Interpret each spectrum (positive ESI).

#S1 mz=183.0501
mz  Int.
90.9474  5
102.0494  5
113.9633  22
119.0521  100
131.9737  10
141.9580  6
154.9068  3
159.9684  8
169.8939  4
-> No confident formula. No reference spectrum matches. RT = 62 s

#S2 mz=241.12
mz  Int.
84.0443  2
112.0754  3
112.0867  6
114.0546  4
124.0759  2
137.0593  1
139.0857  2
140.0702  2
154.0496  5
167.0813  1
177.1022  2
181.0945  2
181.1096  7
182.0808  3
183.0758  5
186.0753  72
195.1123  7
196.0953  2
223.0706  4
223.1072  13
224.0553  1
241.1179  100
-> Fragments with one fitting formula: 112.0867 C5H10N3+. No confident formula. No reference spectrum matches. RT = 64 s

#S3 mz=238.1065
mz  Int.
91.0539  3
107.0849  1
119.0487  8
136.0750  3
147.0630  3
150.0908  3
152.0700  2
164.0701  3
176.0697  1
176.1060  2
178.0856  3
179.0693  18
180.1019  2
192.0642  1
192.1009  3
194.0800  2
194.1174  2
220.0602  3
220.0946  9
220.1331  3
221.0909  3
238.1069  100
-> Fragments with one fitting formula: 152.0700 C8H10NO2+, 150.0908 C9H12NO+, 136.0750 C8H10NO+, 107.0849 C8H11+, 91.0539 C7H7+. No confident formula. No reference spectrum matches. RT = 59 s

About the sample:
Source given for the study: environmental samples
Mass spectrometer: Q Exactive
Method: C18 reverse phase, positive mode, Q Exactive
Material: soil dissolved organic matter
Extract: solid phase extraction (PPL), methanol
Setting: Amazon rain-forest soil
Project: Soil DOM
